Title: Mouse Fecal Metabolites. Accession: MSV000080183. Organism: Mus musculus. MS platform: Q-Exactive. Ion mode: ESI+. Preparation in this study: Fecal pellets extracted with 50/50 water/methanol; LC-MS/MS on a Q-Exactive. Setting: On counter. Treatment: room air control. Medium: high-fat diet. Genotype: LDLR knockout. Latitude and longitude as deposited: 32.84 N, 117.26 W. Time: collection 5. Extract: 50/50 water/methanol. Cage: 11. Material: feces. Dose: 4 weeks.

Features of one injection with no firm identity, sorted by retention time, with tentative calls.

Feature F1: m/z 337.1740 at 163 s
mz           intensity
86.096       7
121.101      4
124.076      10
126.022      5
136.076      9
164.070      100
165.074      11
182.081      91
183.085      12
Likely formula C17H24N2O5 ([M+H]+, ion C17H25N2O5+). This scan alone may not settle the call. Confidence 0.75.
Annotated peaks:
  182.081: C9H12NO3+
  164.070: C9H10NO2+
  136.076: C8H10NO+
  124.076: C7H10NO+
  121.101: C9H13+
  86.096: C5H12N+

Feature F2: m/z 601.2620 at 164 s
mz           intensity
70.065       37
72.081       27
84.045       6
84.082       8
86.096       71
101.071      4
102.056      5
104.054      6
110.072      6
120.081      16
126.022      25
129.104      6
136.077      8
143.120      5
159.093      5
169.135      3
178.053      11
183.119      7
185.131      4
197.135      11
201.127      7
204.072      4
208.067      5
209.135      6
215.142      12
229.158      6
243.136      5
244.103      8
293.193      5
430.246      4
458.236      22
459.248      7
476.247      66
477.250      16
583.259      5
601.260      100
Small ions: 120.081 C8H10N+, 102.056 C4H8NO2+, 101.071 C4H9N2O+, 86.096 C5H12N+, 84.082 C5H10N+, 84.045 C4H6NO+, 72.081 C4H10N+, 70.065 C4H8N+. Commonly read as 120.081 (phenylalanine immonium), 86.096 (leucine or isoleucine immonium), 70.065 (proline immonium), though other structures fit.

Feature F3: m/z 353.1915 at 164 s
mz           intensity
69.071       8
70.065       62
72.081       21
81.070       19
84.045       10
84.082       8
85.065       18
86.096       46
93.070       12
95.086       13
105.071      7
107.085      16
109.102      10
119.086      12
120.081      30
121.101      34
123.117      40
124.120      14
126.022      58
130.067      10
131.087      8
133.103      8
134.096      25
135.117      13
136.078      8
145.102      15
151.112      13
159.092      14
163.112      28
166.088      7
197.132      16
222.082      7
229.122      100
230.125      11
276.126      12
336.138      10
Small ions: 159.092 C10H11N2+, 145.102 C11H13+, 135.117 C10H15+, 134.096 C9H12N+, 123.117 C9H15+, 121.101 C9H13+, 120.081 C8H10N+, 119.086 C9H11+, 107.085 C8H11+, 105.071 C8H9+, 95.086 C7H11+, 93.070 C7H9+, 86.096 C5H12N+, 84.082 C5H10N+, 84.045 C4H6NO+, 81.070 C6H9+, 72.081 C4H10N+, 70.065 C4H8N+, 69.071 C5H9+. Commonly read as 120.081 (phenylalanine immonium), 86.096 (leucine or isoleucine immonium), 70.065 (proline immonium), though other structures fit.

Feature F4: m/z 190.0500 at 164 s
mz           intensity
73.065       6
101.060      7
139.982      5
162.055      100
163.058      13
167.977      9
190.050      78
Likely formula C10H7NO3 ([M+H]+, ion C10H8NO3+). This scan alone may not settle the call. Confidence 0.87.
Possible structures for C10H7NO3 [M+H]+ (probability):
  (8-hydroxyquinolin-2-yl) formate, O=COc1ccc2cccc(O)c2n1 0.04
  8-hydroxy-2-quinolinecarboxylic acid, O=C(O)c1ccc2cccc(O)c2n1 0.04
  (7-hydroxyquinolin-2-yl) formate, O=COc1ccc2ccc(O)cc2n1 0.03
  something else 0.89
Annotated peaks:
  190.050: C10H8NO3+ (precursor)
  162.055: C9H8NO2+ loss of CO

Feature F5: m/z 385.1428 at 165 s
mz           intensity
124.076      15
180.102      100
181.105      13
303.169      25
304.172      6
Candidate ion formulas, none certain: C17H25N2O6S+, score 0.22.

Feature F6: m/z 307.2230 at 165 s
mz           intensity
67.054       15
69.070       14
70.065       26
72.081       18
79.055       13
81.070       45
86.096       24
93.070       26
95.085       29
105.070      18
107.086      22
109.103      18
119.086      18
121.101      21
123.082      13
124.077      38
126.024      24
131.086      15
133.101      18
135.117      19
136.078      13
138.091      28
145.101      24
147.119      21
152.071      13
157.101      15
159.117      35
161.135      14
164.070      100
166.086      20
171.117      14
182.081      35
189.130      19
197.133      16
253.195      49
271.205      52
Small ions: 107.086 C8H11+, 105.070 C8H9+, 95.085 C7H11+, 93.070 C7H9+, 86.096 C5H12N+, 81.070 C6H9+, 79.055 C6H7+, 72.081 C4H10N+, 70.065 C4H8N+, 69.070 C5H9+, 67.054 C5H7+. Commonly read as 86.096 (leucine or isoleucine immonium), 70.065 (proline immonium), though other structures fit.

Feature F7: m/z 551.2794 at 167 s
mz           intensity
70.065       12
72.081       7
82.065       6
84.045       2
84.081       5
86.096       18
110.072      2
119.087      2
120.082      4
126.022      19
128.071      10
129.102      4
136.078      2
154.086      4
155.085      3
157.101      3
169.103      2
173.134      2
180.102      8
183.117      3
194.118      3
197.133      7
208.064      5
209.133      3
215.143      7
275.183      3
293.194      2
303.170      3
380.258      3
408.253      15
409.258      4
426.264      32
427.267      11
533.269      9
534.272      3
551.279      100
Neutral losses: H2O to 533.269. Small ions: 157.101 C12H13+, 155.085 C12H11+, 86.096 C5H12N+, 84.081 C5H10N+, 84.045 C4H6NO+, 82.065 C5H8N+, 72.081 C4H10N+, 70.065 C4H8N+. Commonly read as 86.096 (leucine or isoleucine immonium), 84.081 (lysine or pipecolate immonium), 70.065 (proline immonium), though other structures fit.

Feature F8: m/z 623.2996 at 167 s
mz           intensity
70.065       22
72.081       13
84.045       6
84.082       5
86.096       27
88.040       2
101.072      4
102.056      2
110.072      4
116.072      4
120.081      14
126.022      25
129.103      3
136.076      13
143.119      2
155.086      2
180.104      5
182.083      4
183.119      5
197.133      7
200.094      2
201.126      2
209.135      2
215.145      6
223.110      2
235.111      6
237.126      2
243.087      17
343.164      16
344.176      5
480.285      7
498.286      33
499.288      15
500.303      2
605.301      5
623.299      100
Best ion formula, uncertain: C28H43N6O10+. This spectrum alone may not be enough to confirm it. Confidence 0.54.
Annotated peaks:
  623.299: C28H43N6O10+ (precursor)
  498.286: C27H38N4O5+•
  344.176: C10H26N5O8+
  343.164: C19H23N2O4+
  235.111: C17H15O+
  215.145: C15H19O+
  197.133: C15H17+
  182.083: C12H10N2+•
  155.086: C12H11+
  143.119: C7H15N2O+
  136.076: C8H10NO+
  129.103: C6H13N2O+
  120.081: C8H10N+
  116.072: C5H10NO2+
  110.072: C5H8N3+
  102.056: C4H8NO2+
  101.072: C4H9N2O+
  88.040: C3H6NO2+
  86.096: C5H12N+
  84.082: C5H10N+
  84.045: C4H6NO+
  72.081: C4H10N+
  70.065: C4H8N+

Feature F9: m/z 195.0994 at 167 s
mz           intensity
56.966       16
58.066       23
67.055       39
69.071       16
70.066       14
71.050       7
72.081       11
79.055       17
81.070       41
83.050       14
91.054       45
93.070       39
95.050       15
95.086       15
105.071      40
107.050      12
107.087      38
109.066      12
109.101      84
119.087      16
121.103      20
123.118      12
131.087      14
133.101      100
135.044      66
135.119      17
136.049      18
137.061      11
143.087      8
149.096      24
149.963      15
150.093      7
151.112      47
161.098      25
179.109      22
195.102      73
Small ions: 137.061 C8H9O2+, 109.101 C8H13+, 95.086 C7H11+, 83.050 C5H7O+, 81.070 C6H9+, 72.081 C4H10N+, 71.050 C4H7O+, 70.066 C4H8N+, 69.071 C5H9+, 67.055 C5H7+, 58.066 C3H8N+.

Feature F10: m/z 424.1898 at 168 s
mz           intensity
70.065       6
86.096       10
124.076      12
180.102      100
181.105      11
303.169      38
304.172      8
Candidate ion formulas, none certain: C20H30N3O5S+, score 0.19. Small ions: 86.096 C5H12N+, 70.065 C4H8N+.

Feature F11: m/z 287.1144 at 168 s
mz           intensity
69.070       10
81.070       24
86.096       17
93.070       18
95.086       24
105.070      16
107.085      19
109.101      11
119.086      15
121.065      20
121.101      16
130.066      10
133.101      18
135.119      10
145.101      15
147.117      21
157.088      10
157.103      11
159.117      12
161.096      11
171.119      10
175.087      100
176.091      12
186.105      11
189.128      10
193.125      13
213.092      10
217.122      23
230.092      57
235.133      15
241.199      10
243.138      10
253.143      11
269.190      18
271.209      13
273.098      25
Likely formula C14H14N4O3 ([M+H]+, ion C14H15N4O3+). This scan alone may not settle the call. Confidence 0.81.
Possible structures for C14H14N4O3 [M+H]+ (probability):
  10-(methoxymethyl)-7,8-dimethylbenzo[g]pteridine-2,4-dione, COCn1c2nc(=O)[nH]c(=O)c-2nc2cc(C)c(C)cc21 0.26
  10-(2-hydroxyethyl)-7,8-dimethylbenzo[g]pteridine-2,4-dione, Cc1cc2nc3c(=O)[nH]c(=O)nc-3n(CCO)c2cc1C 0.07
  COCn1c(=O)nc(O)c2nc3cc(C)c(C)cc3nc21 (in silico) 0.04
  something else 0.63
Annotated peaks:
  273.098: C13H13N4O3+ loss of CH2
  230.092: C12H12N3O2+ loss of C2H3NO
  217.122: C12H15N3O+•
  175.087: C10H11N2O+
  161.096: C11H13O+
  159.117: C12H15+
  157.088: C11H11N+•
  147.117: C11H15+
  145.101: C11H13+
  133.101: C10H13+
  130.066: C9H8N+
  121.065: C8H9O+
  119.086: C9H11+
  107.085: C8H11+
  105.070: C8H9+
  95.086: C7H11+
  93.070: C7H9+
  81.070: C6H9+
  69.070: C5H9+

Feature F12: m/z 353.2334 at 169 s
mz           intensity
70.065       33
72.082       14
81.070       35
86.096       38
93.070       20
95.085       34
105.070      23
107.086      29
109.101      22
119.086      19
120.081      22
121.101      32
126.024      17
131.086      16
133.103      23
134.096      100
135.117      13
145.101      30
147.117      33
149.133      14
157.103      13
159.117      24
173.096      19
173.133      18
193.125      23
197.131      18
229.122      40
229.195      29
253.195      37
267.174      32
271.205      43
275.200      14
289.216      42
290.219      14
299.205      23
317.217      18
Candidate ion formulas, none certain: C21H29N4O+, score 0.23. Small ions: 173.133 C13H17+, 159.117 C12H15+, 149.133 C11H17+, 147.117 C11H15+, 145.101 C11H13+, 135.117 C10H15+, 134.096 C9H12N+, 131.086 C10H11+, 121.101 C9H13+, 120.081 C8H10N+, 119.086 C9H11+, 109.101 C8H13+, 107.086 C8H11+, 105.070 C8H9+, 95.085 C7H11+, 93.070 C7H9+, 86.096 C5H12N+, 81.070 C6H9+, 72.082 C4H10N+, 70.065 C4H8N+. Commonly read as 120.081 (phenylalanine immonium), 86.096 (leucine or isoleucine immonium), 70.065 (proline immonium), though other structures fit.

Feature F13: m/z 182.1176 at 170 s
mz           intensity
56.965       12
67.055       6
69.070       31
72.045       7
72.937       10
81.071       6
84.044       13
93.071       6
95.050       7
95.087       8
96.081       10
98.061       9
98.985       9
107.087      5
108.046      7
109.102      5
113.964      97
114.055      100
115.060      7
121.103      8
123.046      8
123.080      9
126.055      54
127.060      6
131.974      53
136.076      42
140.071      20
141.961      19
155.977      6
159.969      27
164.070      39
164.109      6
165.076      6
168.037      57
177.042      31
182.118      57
Likely formula C10H15NO2 ([M+H]+, ion C10H16NO2+). Some main peaks are unassigned, so the spectrum may be mixed.

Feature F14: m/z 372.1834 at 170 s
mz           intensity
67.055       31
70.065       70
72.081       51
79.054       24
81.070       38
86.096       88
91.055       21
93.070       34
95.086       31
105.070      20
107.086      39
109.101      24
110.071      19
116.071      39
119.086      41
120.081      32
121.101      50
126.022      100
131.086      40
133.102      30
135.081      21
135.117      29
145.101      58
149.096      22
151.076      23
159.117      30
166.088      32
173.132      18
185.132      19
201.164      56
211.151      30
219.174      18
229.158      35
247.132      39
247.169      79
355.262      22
A weak lead: FA 16:4;O amide of taurine, C18H29NO5S, [M+H]+. Confidence 0.65.
Annotated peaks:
  247.169: C16H23O2+
  247.132: C15H19O3+
  229.158: C16H21O+
  219.174: C15H23O+
  211.151: C13H23S+
  201.164: C15H21+
  185.132: C14H17+
  173.132: C13H17+
  159.117: C12H15+
  151.076: C9H11O2+
  149.096: C10H13O+
  145.101: C11H13+
  135.117: C10H15+
  135.081: C9H11O+
  133.102: C10H13+
  131.086: C10H11+
  126.022: C2H8NO3S+
  121.101: C9H13+
  120.081: C8H10N+
  119.086: C9H11+
  116.071: C5H10NO2+
  109.101: C8H13+
  107.086: C8H11+
  105.070: C8H9+
  95.086: C7H11+
  93.070: C7H9+
  91.055: C7H7+
  86.096: C5H12N+
  81.070: C6H9+
  79.054: C6H7+
  72.081: C4H10N+
  70.065: C4H8N+
  67.055: C5H7+

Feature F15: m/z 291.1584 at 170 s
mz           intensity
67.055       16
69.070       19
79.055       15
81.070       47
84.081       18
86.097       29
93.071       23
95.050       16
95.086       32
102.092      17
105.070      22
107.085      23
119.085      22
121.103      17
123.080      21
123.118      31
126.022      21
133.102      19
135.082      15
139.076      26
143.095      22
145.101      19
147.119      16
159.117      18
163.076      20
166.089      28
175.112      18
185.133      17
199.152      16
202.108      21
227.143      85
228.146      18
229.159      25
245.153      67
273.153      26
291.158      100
Neutral losses: CH2O2 to 245.153, CH2O2 + H2O to 227.143, C5H8O4 to 159.117, C6H10O4 to 145.101. Small ions: 159.117 C12H15+, 145.101 C11H13+, 133.102 C10H13+, 119.085 C9H11+, 107.085 C8H11+, 105.070 C8H9+, 102.092 C5H12NO+, 95.086 C7H11+, 95.050 C6H7O+, 93.071 C7H9+, 86.097 C5H12N+, 84.081 C5H10N+, 81.070 C6H9+, 79.055 C6H7+, 69.070 C5H9+, 67.055 C5H7+. Commonly read as 86.097 (leucine or isoleucine immonium), 84.081 (lysine or pipecolate immonium), though other structures fit.

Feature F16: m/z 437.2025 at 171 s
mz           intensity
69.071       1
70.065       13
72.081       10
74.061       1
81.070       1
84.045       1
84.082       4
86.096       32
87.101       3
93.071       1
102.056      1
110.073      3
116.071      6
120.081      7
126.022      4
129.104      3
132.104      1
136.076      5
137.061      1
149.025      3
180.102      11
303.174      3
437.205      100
Likely formula C23H30N2O5 ([M+Na]+, ion C23H30N2NaO5+). Class: Phenols. This ion alone may not settle the call. Confidence 0.83.
Annotated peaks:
  437.205: C23H30N2NaO5+ (precursor)
  303.174: C22H23O+
  180.102: C10H14NO2+
  136.076: C8H10NO+
  120.081: C8H10N+
  116.071: C5H10NO2+
  102.056: C4H8NO2+
  93.071: C7H9+
  86.096: C5H12N+
  84.082: C5H10N+
  84.045: C4H6NO+
  81.070: C6H9+
  74.061: C3H8NO+
  72.081: C4H10N+
  70.065: C4H8N+
  69.071: C5H9+
